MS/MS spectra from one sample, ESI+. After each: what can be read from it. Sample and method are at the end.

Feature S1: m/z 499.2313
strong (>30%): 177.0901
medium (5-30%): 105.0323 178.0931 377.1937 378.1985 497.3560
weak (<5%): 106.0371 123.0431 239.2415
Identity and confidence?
Tentative composition C28H35O8+. Another ion of the same compound would help confirm this. Confidence 0.84. RT = 408 s.
Peaks:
377.1937 = C21H29O6+
177.0901 = C11H13O2+
105.0323 = C7H5O+

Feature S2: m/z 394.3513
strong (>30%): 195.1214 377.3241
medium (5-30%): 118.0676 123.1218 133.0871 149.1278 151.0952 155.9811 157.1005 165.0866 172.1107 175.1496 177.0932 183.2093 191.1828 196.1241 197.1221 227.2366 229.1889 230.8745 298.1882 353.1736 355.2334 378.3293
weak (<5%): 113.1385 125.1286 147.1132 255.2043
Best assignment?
Tentative composition C21H48NO5+. Likely class: Organooxygen compounds. Confidence 0.85. RT = 408 s.
Structure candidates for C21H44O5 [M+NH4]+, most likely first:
2-[2-[2-(2-tridecoxyethoxy)ethoxy]ethoxy]ethanol, CCCCCCCCCCCCCOCCOCCOCCOCCO 0.11
other 0.89
Peaks:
377.3241 = C21H45O5+ (loss of NH3)
195.1214 = C8H19O5+
183.2093 = C13H27+
151.0952 = C6H15O4+

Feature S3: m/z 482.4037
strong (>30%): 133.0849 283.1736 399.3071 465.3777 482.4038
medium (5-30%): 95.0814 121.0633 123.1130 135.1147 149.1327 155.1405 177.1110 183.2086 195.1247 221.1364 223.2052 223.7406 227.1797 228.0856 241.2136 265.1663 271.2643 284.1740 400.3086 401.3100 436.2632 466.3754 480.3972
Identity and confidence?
Tentative composition C25H56NO7+. Likely class: Organooxygen compounds. This scan alone may not settle the call. Confidence 0.87. RT = 408 s.
Peaks:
482.4038 = C25H56NO7+ precursor
466.3754 = C24H52NO7+ (loss of CH4)
465.3777 = C25H53O7+ (loss of NH3)
283.1736 = C12H27O7+
241.2136 = C15H29O2+
227.1797 = C17H23+
223.2052 = C15H27O+
183.2086 = C13H27+
155.1405 = C10H19O+
149.1327 = C11H17+
135.1147 = C10H15+
121.0633 = C8H9O+

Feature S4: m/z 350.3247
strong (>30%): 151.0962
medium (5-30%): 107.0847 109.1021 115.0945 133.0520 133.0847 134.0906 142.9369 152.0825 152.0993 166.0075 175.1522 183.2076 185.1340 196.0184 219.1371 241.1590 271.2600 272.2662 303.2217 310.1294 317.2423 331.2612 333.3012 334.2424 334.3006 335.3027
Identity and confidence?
Likely formula C19H40O4 ([M+NH4]+, ion C19H44NO4+). Likely class: Organooxygen compounds. This scan alone may not settle the call. Confidence 0.82. RT = 408 s.
Peaks:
333.3012 = C19H41O4+ (loss of NH3)
271.2600 = C17H35O2+ (loss of C2H9NO2)
183.2076 = C13H27+
151.0962 = C6H15O4+
109.1021 = C8H13+
107.0847 = C8H11+

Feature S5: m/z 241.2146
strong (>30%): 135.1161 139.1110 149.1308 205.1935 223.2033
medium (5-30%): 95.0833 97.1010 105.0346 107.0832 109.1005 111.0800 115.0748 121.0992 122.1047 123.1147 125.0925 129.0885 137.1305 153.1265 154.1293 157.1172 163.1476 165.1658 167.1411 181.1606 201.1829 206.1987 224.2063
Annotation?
Likely formula C15H28O2 ([M+H]+, ion C15H29O2+). Confidence 0.89. RT = 409 s.
Peaks:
223.2033 = C15H27O+ (loss of H2O)
205.1935 = C15H25+ (loss of 2 H2O)
201.1829 = C12H25O2+ (loss of C3H4)
167.1411 = C11H19O+ (loss of C4H10O)
163.1476 = C12H19+ (loss of C3H10O2)
153.1265 = C10H17O+ (loss of C5H12O)
139.1110 = C9H15O+
137.1305 = C10H17+
129.0885 = C7H13O2+
123.1147 = C9H15+
121.0992 = C9H13+
115.0748 = C6H11O2+
111.0800 = C7H11O+
109.1005 = C8H13+
107.0832 = C8H11+
97.1010 = C7H13+
95.0833 = C7H11+

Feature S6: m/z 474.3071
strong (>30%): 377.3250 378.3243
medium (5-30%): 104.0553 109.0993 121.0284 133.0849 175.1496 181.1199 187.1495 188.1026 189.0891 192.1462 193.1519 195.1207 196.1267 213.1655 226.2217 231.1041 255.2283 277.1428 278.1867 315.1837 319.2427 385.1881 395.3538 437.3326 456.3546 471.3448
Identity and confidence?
Likely formula C21H44O8S ([M+NH4]+, ion C21H48NO8S+). This scan alone may not settle the call. Confidence 0.72. RT = 409 s.
Structure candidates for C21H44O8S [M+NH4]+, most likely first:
CCCCCCCCCCCCCOCCOCCOCCOCCOS(=O)(=O)O 0.37
other 0.63
Peaks:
377.3250 = C21H45O5+ (loss of H3NO3S)
319.2427 = C17H35O5+
255.2283 = C16H31O2+
231.1041 = C11H19O3S+
213.1655 = C13H25S+
189.0891 = C12H13O2+
187.1495 = C11H23S+
181.1199 = C11H17O2+
175.1496 = C10H23S+
133.0849 = C6H13O3+
121.0284 = C7H5O2+
109.0993 = C8H13+

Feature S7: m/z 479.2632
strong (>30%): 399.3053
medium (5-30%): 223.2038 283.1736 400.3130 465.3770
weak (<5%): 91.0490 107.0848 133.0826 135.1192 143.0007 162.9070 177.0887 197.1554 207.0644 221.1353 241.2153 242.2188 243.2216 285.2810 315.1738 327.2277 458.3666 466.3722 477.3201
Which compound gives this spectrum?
Tentative composition C21H44NaO8S+. This scan alone may not settle the call. Confidence 0.68. RT = 411 s.
Structure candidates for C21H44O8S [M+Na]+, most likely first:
CCCCCCCCCCCCCOCCOCCOCCOCCOS(=O)(=O)O 0.33
other 0.67
Peaks:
399.3053 = C21H44NaO5+ (loss of SO3)
283.1736 = C12H27O7+

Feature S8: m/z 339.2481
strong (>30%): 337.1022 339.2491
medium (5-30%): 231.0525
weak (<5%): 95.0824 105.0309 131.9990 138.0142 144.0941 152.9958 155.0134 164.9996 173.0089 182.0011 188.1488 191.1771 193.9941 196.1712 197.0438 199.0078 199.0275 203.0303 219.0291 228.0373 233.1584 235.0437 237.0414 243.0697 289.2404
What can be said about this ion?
Tentative composition C18H36NaO4+. Another ion of the same compound would help confirm this. RT = 411 s

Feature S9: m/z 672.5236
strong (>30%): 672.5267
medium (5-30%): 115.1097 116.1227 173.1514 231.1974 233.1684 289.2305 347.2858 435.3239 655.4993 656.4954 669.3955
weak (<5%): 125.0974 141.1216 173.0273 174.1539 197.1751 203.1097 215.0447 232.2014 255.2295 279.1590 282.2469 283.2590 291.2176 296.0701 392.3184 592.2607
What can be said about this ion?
Tentative composition C34H74NO11+. Another ion of the same compound would help confirm this. RT = 413 s

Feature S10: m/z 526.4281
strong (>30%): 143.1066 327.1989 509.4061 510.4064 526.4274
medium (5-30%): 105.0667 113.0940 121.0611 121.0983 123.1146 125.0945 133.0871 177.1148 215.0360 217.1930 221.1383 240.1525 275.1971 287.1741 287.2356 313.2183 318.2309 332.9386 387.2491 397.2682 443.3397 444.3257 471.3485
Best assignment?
Tentative composition C27H60NO8+. This scan alone may not settle the call. Confidence 0.84. RT = 414 s.
Peaks:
526.4274 = C27H60NO8+ precursor
509.4061 = C27H57O8+ (loss of NH3)
327.1989 = C14H31O8+
287.2356 = C20H31O+
275.1971 = C18H27O2+
217.1930 = C16H25+
143.1066 = C8H15O2+
125.0945 = C8H13O+
123.1146 = C9H15+
113.0940 = C7H13O+

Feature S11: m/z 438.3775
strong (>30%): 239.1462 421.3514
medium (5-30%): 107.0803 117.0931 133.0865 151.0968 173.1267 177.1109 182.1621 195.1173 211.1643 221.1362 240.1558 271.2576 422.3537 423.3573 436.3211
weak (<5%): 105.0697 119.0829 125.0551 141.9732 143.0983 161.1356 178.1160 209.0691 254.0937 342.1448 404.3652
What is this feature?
Tentative composition C23H52NO6+. Confidence 0.53. RT = 415 s.
Structure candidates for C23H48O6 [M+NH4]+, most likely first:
2-[2-[2-[2-(2-tridecoxyethoxy)ethoxy]ethoxy]ethoxy]ethanol, CCCCCCCCCCCCCOCCOCCOCCOCCOCCO 0.22
other 0.78
Peaks:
421.3514 = C23H49O6+ (loss of NH3)
239.1462 = C10H23O6+
151.0968 = C6H15O4+
119.0829 = C9H11+
105.0697 = C8H9+

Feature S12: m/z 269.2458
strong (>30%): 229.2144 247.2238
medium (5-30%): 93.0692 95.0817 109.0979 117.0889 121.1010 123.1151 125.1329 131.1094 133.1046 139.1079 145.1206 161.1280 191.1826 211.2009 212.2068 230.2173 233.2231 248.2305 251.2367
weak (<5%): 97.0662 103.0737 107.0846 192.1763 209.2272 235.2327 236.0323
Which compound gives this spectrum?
Tentative composition C17H33O2+. This scan alone may not settle the call. Some main peaks are unassigned, so the spectrum may be mixed. RT = 417 s

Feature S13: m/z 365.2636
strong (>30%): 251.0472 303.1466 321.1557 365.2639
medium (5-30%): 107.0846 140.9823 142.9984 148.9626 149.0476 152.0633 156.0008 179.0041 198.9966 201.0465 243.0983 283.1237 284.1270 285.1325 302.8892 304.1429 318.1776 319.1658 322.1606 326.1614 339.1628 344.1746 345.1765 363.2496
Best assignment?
Tentative composition C20H38NaO4+. Another ion of the same compound would help confirm this. RT = 418 s

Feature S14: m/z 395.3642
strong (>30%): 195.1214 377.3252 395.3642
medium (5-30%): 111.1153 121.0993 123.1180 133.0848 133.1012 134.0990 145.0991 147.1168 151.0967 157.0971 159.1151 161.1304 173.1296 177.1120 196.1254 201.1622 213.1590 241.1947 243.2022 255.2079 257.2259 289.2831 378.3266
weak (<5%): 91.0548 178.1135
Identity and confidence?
Tentative composition C29H47+. This scan alone may not settle the call. RT = 422 s

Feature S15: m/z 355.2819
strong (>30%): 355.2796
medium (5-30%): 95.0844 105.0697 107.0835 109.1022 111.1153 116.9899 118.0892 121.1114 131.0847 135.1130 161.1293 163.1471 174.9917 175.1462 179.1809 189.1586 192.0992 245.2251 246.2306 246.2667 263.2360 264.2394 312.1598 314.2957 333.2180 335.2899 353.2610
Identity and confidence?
Tentative composition C21H39O4+. RT = 423 s

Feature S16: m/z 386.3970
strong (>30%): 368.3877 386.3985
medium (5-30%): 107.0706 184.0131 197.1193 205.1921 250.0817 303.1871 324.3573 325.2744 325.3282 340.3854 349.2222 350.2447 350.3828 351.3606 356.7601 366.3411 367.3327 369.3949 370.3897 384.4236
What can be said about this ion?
Tentative composition C24H52NO2+. This scan alone may not settle the call. Confidence 0.79. RT = 425 s.
Peaks:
386.3985 = C24H52NO2+ precursor
368.3877 = C24H50NO+ (loss of H2O)
351.3606 = C24H47O+ (loss of H2O + NH3)
324.3573 = C22H46N+ (loss of C2H6O2)
205.1921 = C15H25+

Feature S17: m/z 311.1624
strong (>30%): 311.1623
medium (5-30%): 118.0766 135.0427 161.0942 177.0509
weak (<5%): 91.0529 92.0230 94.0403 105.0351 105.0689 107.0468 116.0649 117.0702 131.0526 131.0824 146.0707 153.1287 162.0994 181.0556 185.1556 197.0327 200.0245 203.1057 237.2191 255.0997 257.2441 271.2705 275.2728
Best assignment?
[M+H]+ of C20H22O3; best candidate, uncertain: Avobenzone, COc1ccc(C(=O)CC(=O)c2ccc(C(C)(C)C)cc2)cc1. Likely class: Linear 1,3-diarylpropanoids. Confidence 0.60. RT = 427 s.
Structure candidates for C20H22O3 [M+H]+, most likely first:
Avobenzone, COc1ccc(C(=O)CC(=O)c2ccc(C(C)(C)C)cc2)cc1 0.60
1-(4-tert-butylphenyl)-3-(3-methoxyphenyl)propane-1,3-dione, COc1cccc(C(=O)CC(=O)c2ccc(C(C)(C)C)cc2)c1 0.14
COc1ccc(C(O)=CC(=O)c2ccc(C(C)(C)C)cc2)cc1 0.04
other 0.22
Peaks:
311.1623 = C20H23O3+ precursor
255.0997 = C16H15O3+ (loss of C4H8)
203.1057 = C13H15O2+
161.0942 = C11H13O+
135.0427 = C8H7O2+
117.0702 = C9H9+
107.0468 = C7H7O+
105.0689 = C8H9+
91.0529 = C7H7+

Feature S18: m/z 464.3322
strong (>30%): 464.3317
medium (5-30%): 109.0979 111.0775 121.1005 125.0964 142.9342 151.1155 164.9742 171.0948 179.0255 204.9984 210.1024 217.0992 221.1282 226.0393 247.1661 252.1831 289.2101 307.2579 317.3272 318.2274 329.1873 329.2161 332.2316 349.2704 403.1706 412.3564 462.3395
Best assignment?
Tentative composition C25H47NNaO5+. Another ion of the same compound would help confirm this. RT = 429 s

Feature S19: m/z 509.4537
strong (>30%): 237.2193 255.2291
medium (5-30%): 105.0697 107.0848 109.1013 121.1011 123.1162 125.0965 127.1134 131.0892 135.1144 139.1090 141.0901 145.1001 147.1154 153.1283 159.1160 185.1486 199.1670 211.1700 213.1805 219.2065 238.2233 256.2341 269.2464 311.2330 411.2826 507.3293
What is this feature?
Tentative composition C32H61O4+. Confidence 0.54. RT = 432 s.
Peaks:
269.2464 = C17H33O2+
255.2291 = C16H31O2+
237.2193 = C16H29O+
211.1700 = C13H23O2+
199.1670 = C12H23O2+
159.1160 = C12H15+
153.1283 = C10H17O+
147.1154 = C11H15+
145.1001 = C11H13+
141.0901 = C8H13O2+
135.1144 = C10H15+
125.0965 = C8H13O+
123.1162 = C9H15+
121.1011 = C9H13+
109.1013 = C8H13+
107.0848 = C8H11+
105.0697 = C8H9+

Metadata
Sample origin: Homo sapiens
Instrument: maXis
Preparation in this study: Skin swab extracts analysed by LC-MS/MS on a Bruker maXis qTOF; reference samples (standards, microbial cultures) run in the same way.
Material: skin swab
Title: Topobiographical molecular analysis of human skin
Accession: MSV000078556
